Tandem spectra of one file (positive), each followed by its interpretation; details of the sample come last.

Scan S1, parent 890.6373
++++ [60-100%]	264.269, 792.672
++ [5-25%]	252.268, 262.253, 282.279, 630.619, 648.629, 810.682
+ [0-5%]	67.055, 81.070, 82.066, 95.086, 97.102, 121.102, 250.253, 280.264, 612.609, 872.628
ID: Likely the lipid SHexCer 42:2;O2 (C48H91NO11S, [M+H]+). (p = 0.71). It comes off at 18.7 min.
Annotated peaks: 262.253 C18H32N+ | 264.269 C18H34N+ | 282.279 C18H36NO+ | 630.619 C42H80NO2+ | 648.629 C42H82NO3+ | 810.682 C48H92NO8+ (SO3 lost)

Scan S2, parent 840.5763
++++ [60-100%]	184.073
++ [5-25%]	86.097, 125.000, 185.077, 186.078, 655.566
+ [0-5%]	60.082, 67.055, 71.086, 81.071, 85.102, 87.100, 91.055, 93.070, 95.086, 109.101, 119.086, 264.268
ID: Likely the lipid PS 40:4 (C46H82NO10P, [M+H]+). A better scan would help confirm this. (p = 0.81). It comes off at 18.7 min.
Annotated peaks: 86.097 C5H12N+ | 125.000 C2H6O4P+

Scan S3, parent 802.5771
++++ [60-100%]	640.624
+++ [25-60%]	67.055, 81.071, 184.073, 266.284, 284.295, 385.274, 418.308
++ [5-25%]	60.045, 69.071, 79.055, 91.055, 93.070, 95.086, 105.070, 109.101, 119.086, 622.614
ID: Tentative composition C47H81NO7P+. A better scan would help confirm this. (p = 0.66). It comes off at 18.7 min.
Annotated peaks: 60.045 C2H6NO+ | 67.055 C5H7+ | 69.071 C5H9+ | 79.055 C6H7+ | 81.071 C6H9+ | 91.055 C7H7+ | 93.070 C7H9+ | 95.086 C7H11+ | 105.070 C8H9+ | 109.101 C8H13+ | 119.086 C9H11+ | 284.295 C18H38NO+ | 385.274 C18H42O6P+ | 418.308 C26H42O4+•

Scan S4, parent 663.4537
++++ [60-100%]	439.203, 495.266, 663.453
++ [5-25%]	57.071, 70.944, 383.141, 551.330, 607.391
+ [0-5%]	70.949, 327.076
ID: Likely Tris(2,4-di-tert-butylphenyl)phosphate, CC(C)(C)c1ccc(OP(=O)(Oc2ccc(C(C)(C)C)cc2C(C)(C)C)Oc2ccc(C(C)(C)C)cc2C(C)(C)C)c(C(C)(C)C)c1 or a close isomer (C42H63O4P, [M+H]+). (p = 0.77). It comes off at 18.8 min.
Annotated peaks: 57.071 C4H9+ | 383.141 C22H24O4P+ | 495.266 C30H40O4P+ | 551.330 C34H48O4P+ | 663.453 C42H64O4P+ (precursor)
Chance of each structure for C42H63O4P [M+H]+: Tris(2,4-di-tert-butylphenyl)phosphate, CC(C)(C)c1ccc(OP(=O)(Oc2ccc(C(C)(C)C)cc2C(C)(C)C)Oc2ccc(C(C)(C)C)cc2C(C)(C)C)c(C(C)(C)C)c1: 0.30 | tris(3,5-ditert-butylphenyl) phosphate, CC(C)(C)c1cc(OP(=O)(Oc2cc(C(C)(C)C)cc(C(C)(C)C)c2)Oc2cc(C(C)(C)C)cc(C(C)(C)C)c2)cc(C(C)(C)C)c1: 0.05 | tris[2-(2,4,4-trimethylpentan-2-yl)phenyl] phosphate, CC(C)(C)CC(C)(C)c1ccccc1OP(=O)(Oc1ccccc1C(C)(C)CC(C)(C)C)Oc1ccccc1C(C)(C)CC(C)(C)C: 0.05 | none of these: 0.60

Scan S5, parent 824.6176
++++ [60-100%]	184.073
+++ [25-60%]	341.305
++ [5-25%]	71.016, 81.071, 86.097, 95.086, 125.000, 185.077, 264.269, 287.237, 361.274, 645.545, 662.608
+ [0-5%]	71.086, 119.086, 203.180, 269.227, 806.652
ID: Tentative composition C47H87NO8P+. (p = 0.85). It comes off at 18.8 min.
Annotated peaks: 71.086 C5H11+ | 81.071 C6H9+ | 86.097 C5H12N+ | 95.086 C7H11+ | 125.000 C2H6O4P+ | 203.180 C15H23+ | 264.269 C18H34N+ | 269.227 C20H29+ | 287.237 C20H31O+ | 645.545 C41H73O5+

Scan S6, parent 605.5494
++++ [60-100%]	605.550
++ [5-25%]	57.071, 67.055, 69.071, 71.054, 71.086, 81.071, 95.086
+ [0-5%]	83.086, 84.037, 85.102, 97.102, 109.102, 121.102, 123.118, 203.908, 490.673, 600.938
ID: The ion is C39H73O4+. Class: Glycerolipids. (p = 0.99). It comes off at 18.9 min.
Annotated peaks: 57.071 C4H9+ | 67.055 C5H7+ | 69.071 C5H9+ | 71.086 C5H11+ | 81.071 C6H9+ | 83.086 C6H11+ | 85.102 C6H13+ | 95.086 C7H11+ | 97.102 C7H13+ | 109.102 C8H13+ | 121.102 C9H13+ | 123.118 C9H15+ | 605.550 C39H73O4+ (precursor)

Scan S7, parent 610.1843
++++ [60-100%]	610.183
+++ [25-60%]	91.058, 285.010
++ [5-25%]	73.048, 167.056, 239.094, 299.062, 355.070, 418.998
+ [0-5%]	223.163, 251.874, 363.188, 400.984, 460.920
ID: Reads as siloxane background ion. (p = 0.95). It comes off at 18.9 min.

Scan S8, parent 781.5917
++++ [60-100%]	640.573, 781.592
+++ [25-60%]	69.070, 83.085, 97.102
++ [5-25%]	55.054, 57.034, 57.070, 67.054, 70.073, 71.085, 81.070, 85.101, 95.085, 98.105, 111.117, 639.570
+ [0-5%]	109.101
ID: Mass differences fit C2H8NO4P to 640.573. Small ions: 111.117 C8H15+, 109.101 C8H13+, 97.102 C7H13+, 81.070 C6H9+, 71.085 C5H11+, 69.070 C5H9+, 67.054 C5H7+, 57.070 C4H9+, 57.034 C3H5O+, 55.054 C4H7+. It comes off at 18.9 min.

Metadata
Organism or sample type: Mus musculus
Instrument: Q Exactive
Run details: method: reverse phase LC, Q Exactive, positive mode; material: whole brain; genotype: wild type; extract: chloroform lipid extract, 3x diluted
Title: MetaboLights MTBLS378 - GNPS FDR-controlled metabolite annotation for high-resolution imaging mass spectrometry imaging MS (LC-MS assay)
